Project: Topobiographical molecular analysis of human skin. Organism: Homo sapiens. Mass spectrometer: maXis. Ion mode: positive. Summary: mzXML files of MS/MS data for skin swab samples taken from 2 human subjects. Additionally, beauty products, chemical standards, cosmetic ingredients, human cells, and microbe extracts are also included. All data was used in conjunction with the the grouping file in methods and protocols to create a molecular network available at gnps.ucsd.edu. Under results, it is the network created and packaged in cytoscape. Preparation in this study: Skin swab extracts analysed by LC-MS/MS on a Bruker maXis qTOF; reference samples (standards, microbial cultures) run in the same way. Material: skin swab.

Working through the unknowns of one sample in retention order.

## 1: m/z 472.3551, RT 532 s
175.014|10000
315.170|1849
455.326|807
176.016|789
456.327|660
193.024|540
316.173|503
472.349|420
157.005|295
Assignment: Ion formula probably C26H51NO4P+. (p = 0.50).
Candidates for C26H47O4P [M+NH4]+, with the chance of each: bis(8-methylnonyl) phenyl phosphate, CC(C)CCCCCCCOP(=O)(OCCCCCCCC(C)C)Oc1ccccc1 0.38 | not listed 0.62
Peaks: 472.349: C26H51NO4P+ precursor | 455.326: C26H48O4P+ | 315.170: C16H28O4P+ | 175.014: C6H8O4P+

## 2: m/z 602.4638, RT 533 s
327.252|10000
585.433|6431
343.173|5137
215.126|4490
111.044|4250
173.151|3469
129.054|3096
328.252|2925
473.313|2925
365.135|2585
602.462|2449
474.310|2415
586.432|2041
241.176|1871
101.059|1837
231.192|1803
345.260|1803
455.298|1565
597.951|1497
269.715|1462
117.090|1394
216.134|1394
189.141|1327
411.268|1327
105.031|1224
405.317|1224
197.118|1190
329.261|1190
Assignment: Ion formula probably C33H64NO8+. (p = 0.82).
Peaks: 602.462: C33H64NO8+ precursor | 586.432: C32H60NO8+ | 585.433: C33H61O8+ | 473.313: C25H45O8+ | 405.317: C22H45O6+ | 345.260: C19H37O5+ | 327.252: C19H35O4+ | 241.176: C14H25O3+ | 231.192: C13H27O3+ | 215.126: C11H19O4+ | 173.151: C10H21O2+ | 129.054: C6H9O3+ | 117.090: C6H13O2+ | 111.044: C6H7O2+ | 105.031: C7H5O+ | 101.059: C5H9O2+

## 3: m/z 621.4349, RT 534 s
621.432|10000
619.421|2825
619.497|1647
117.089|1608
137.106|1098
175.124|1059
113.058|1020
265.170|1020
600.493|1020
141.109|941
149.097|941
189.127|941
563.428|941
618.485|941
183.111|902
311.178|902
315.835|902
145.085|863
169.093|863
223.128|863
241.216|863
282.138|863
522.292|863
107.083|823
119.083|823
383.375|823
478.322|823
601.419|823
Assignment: The ion is C34H62NaO8+. Another ion of the same compound would help confirm this.

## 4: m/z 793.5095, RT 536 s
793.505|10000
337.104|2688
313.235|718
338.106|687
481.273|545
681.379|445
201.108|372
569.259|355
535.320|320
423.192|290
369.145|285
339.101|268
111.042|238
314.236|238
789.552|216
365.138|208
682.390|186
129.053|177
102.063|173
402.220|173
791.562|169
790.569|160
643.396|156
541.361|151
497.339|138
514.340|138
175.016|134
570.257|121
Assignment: Ion C42H74NaO12+, likely [M+Na]+ of C42H74O12; structure open. (p = 0.79).
Peaks: 793.505: C42H74NaO12+ precursor | 681.379: C34H58NaO12+ | 569.259: C26H42NaO12+ | 541.361: C26H53O11+ | 201.108: C8H18NaO4+

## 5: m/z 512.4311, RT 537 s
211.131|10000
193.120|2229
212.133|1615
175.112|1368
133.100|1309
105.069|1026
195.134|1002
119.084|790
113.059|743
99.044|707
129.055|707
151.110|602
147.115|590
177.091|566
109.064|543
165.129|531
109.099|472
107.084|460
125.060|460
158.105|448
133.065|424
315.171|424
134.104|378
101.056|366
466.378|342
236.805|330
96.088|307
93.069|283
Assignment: Ion formula probably C30H58NO5+. (p = 0.57).
Peaks: 211.131: C12H19O3+ | 193.120: C12H17O2+ | 177.091: C11H13O2+ | 175.112: C12H15O+ | 151.110: C10H15O+ | 147.115: C11H15+ | 133.100: C10H13+ | 133.065: C9H9O+ | 129.055: C6H9O3+ | 125.060: C7H9O2+ | 119.084: C9H11+ | 113.059: C6H9O2+ | 109.099: C8H13+ | 109.064: C7H9O+ | 107.084: C8H11+ | 105.069: C8H9+ | 99.044: C5H7O2+

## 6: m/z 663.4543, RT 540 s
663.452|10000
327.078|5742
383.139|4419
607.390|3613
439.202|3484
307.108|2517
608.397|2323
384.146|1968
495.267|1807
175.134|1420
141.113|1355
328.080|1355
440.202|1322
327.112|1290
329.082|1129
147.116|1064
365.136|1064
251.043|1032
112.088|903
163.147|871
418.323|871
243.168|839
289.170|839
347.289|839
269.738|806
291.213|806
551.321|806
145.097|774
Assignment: Ion C42H64O4P+, likely [M+H]+ of C42H63O4P; structure open. (p = 0.88).
Candidates for C42H63O4P [M+H]+, with the chance of each: Tris(2,4-di-tert-butylphenyl)phosphate, CC(C)(C)c1ccc(OP(=O)(Oc2ccc(C(C)(C)C)cc2C(C)(C)C)Oc2ccc(C(C)(C)C)cc2C(C)(C)C)c(C(C)(C)C)c1 0.30 | tris(3,4-ditert-butylphenyl) phosphate, CC(C)(C)c1ccc(OP(=O)(Oc2ccc(C(C)(C)C)c(C(C)(C)C)c2)Oc2ccc(C(C)(C)C)c(C(C)(C)C)c2)cc1C(C)(C)C 0.09 | tris(2,3-ditert-butylphenyl) phosphate, CC(C)(C)c1cccc(OP(=O)(Oc2cccc(C(C)(C)C)c2C(C)(C)C)Oc2cccc(C(C)(C)C)c2C(C)(C)C)c1C(C)(C)C 0.05 | tris(2,5-ditert-butylphenyl) phosphate, CC(C)(C)c1ccc(C(C)(C)C)c(OP(=O)(Oc2cc(C(C)(C)C)ccc2C(C)(C)C)Oc2cc(C(C)(C)C)ccc2C(C)(C)C)c1 0.04 | tris(3,5-ditert-butylphenyl) phosphate, CC(C)(C)c1cc(OP(=O)(Oc2cc(C(C)(C)C)cc(C(C)(C)C)c2)Oc2cc(C(C)(C)C)cc(C(C)(C)C)c2)cc(C(C)(C)C)c1 0.03 | not listed 0.49
Peaks: 663.452: C42H64O4P+ precursor | 607.390: C38H56O4P+ | 551.321: C34H48O4P+ | 495.267: C30H40O4P+ | 439.202: C26H32O4P+ | 383.139: C22H24O4P+ | 251.043: C12H12O4P+ | 163.147: C12H19+ | 147.116: C11H15+

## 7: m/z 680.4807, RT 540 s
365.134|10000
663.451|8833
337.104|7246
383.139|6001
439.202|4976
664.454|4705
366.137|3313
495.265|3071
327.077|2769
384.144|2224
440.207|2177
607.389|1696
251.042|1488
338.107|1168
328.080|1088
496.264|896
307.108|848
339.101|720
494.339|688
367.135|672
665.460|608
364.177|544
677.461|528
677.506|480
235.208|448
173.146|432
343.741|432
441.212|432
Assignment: Ion formula probably C42H67NO4P+. A better scan would help confirm this. (p = 0.57).
Peaks: 663.451: C42H64O4P+ | 607.389: C38H56O4P+ | 496.264: C29H39NO4P+ | 495.265: C30H40O4P+ | 494.339: C28H49NO4P+ | 439.202: C26H32O4P+ | 383.139: C22H24O4P+ | 251.042: C12H12O4P+

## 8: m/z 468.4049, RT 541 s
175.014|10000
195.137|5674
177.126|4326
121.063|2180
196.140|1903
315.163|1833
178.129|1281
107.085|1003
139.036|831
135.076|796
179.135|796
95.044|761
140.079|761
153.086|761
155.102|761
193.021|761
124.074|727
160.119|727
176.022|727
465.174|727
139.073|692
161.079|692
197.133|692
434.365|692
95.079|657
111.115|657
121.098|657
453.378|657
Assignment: Ion formula probably C28H54NO4+. Some main peaks are unassigned, so the spectrum may be mixed.

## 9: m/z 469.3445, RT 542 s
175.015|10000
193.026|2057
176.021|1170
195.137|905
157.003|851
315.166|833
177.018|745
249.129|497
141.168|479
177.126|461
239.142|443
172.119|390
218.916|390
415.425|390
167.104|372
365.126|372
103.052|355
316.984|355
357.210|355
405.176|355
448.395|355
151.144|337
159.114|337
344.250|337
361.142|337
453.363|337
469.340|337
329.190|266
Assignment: Ion formula probably C27H50O4P+. (p = 0.57).
Candidates for C27H49O4P [M+H]+, with the chance of each: CC(C)CCCCCCCCOP(=O)(OCCCCCCCC(C)C)Oc1ccccc1 (in silico) 0.11 | not listed 0.89
Peaks: 469.340: C27H50O4P+ precursor | 177.126: C12H17O+ | 175.015: C6H8O4P+ | 157.003: C6H6O3P+

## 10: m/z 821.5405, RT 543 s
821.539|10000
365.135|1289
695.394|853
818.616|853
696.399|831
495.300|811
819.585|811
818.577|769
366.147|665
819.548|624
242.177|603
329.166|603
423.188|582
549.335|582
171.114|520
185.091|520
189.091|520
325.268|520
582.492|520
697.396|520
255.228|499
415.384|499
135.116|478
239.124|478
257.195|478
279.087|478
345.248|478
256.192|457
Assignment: Ion C44H78NaO12+, likely [M+Na]+ of C44H78O12; structure open. Another ion of the same compound would help confirm this. (p = 0.71).
Peaks: 821.539: C44H78NaO12+ precursor | 695.394: C35H60NaO12+ | 415.384: C27H52NaO+ | 325.268: C18H38NaO3+ | 279.087: C14H15O6+ | 255.228: C16H31O2+ | 189.091: C12H13O2+ | 185.091: C11H14NaO+ | 135.116: C10H15+

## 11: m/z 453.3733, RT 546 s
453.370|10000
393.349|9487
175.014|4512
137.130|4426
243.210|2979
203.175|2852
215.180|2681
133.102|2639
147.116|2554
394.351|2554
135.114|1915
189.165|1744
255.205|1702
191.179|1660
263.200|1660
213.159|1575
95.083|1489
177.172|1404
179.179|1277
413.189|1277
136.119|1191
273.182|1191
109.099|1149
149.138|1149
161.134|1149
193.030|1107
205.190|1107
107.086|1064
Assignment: Ion formula probably C31H49O2+. (p = 0.54).
Peaks: 453.370: C31H49O2+ precursor | 393.349: C29H45+ | 273.182: C18H25O2+ | 263.200: C17H27O2+ | 243.210: C18H27+ | 215.180: C16H23+ | 191.179: C14H23+ | 189.165: C14H21+ | 179.179: C13H23+ | 147.116: C11H15+ | 137.130: C10H17+ | 133.102: C10H13+ | 109.099: C8H13+ | 107.086: C8H11+ | 95.083: C7H11+

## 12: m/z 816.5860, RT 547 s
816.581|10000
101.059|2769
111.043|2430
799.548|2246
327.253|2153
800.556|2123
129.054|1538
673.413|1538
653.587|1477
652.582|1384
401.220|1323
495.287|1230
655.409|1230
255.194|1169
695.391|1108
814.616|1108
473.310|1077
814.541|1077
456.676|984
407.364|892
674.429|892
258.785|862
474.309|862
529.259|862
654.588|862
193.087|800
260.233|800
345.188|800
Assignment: Ion formula probably C44H82NO12+. A better scan would help confirm this. (p = 0.77).
Peaks: 816.581: C44H82NO12+ precursor | 799.548: C44H79O12+ | 673.413: C35H61O12+ | 652.582: C40H78NO5+ | 474.309: C24H44NO8+ | 473.310: C25H45O8+ | 407.364: C30H47+ | 401.220: C31H29+ | 345.188: C17H29O7+ | 327.253: C19H35O4+ | 255.194: C15H27O3+ | 129.054: C6H9O3+ | 111.043: C6H7O2+ | 101.059: C5H9O2+

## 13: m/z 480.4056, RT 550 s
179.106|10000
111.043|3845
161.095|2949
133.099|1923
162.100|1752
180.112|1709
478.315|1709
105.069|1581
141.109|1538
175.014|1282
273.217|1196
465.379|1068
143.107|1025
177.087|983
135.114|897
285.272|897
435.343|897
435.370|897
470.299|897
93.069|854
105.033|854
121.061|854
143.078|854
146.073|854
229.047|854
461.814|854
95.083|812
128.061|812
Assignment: Ion formula probably C29H54NO4+. (p = 0.59).
Peaks: 435.343: C27H47O4+ | 179.106: C11H15O2+ | 161.095: C11H13O+ | 143.107: C8H15O2+ | 133.099: C10H13+ | 111.043: C6H7O2+ | 105.069: C8H9+ | 105.033: C7H5O+ | 93.069: C7H9+

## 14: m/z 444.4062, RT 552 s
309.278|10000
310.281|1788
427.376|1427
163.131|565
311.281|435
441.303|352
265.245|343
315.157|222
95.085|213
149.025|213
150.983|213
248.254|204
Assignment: The ion is C26H54NO4+. Some main peaks are unassigned, so the spectrum may be mixed.

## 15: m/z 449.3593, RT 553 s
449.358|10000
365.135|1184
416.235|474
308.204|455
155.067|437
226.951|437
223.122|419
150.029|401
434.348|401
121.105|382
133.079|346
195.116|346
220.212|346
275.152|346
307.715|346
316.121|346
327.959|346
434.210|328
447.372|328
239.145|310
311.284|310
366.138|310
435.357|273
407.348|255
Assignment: The ion is C26H50NaO4+. Another ion of the same compound would help confirm this.

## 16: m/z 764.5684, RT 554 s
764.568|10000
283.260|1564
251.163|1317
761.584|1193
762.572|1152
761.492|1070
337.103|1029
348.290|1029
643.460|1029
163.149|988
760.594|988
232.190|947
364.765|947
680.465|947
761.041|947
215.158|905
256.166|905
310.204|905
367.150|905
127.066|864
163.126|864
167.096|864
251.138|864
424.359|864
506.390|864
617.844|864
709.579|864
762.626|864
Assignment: Ion formula probably C42H79NNaO9+. Another ion of the same compound would help confirm this.

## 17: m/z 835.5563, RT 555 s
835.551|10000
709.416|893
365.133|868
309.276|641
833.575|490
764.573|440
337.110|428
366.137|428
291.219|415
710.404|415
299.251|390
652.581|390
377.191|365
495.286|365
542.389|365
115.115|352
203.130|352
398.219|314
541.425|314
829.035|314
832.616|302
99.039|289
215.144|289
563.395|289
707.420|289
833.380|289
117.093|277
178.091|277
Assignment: Ion C45H80NaO12+, likely [M+Na]+ of C45H80O12; structure open. Another ion of the same compound would help confirm this. (p = 0.71).
Peaks: 835.551: C45H80NaO12+ precursor | 709.416: C36H62NaO12+ | 495.286: C25H44NaO8+ | 215.144: C15H19O+

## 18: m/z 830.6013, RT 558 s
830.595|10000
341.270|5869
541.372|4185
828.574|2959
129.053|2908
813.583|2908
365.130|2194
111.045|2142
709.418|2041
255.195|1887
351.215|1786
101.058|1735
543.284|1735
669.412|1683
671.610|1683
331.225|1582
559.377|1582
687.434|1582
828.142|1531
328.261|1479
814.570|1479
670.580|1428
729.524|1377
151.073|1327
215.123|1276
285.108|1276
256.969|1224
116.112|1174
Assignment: Ion formula probably C45H84NO12+. A better scan would help confirm this. (p = 0.78).
Peaks: 830.595: C45H84NO12+ precursor | 814.570: C44H80NO12+ | 729.524: C44H73O8+ | 687.434: C36H63O12+ | 670.580: C43H76NO4+ | 559.377: C30H55O9+ | 541.372: C30H53O8+ | 351.215: C20H31O5+ | 331.225: C21H31O3+ | 328.261: C22H34NO+ | 285.108: C17H17O4+ | 255.195: C15H27O3+ | 151.073: C9H11O2+ | 129.053: C6H9O3+ | 101.058: C5H9O2+

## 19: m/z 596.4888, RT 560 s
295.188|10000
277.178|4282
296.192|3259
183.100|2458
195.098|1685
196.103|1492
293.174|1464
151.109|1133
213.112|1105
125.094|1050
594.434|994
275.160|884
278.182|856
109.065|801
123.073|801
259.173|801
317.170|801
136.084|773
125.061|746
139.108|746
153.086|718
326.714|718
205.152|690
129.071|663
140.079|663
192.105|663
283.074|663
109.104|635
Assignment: Ion C35H66NO6+, likely [M+NH4]+ of C35H62O6; structure open. (p = 0.86).
Peaks: 317.170: C19H25O4+ | 295.188: C17H27O4+ | 293.174: C17H25O4+ | 277.178: C17H25O3+ | 275.160: C17H23O3+ | 213.112: C11H17O4+ | 195.098: C11H15O3+ | 183.100: C10H15O3+ | 129.071: C10H9+ | 125.094: C8H13O+ | 125.061: C7H9O2+ | 109.065: C7H9O+
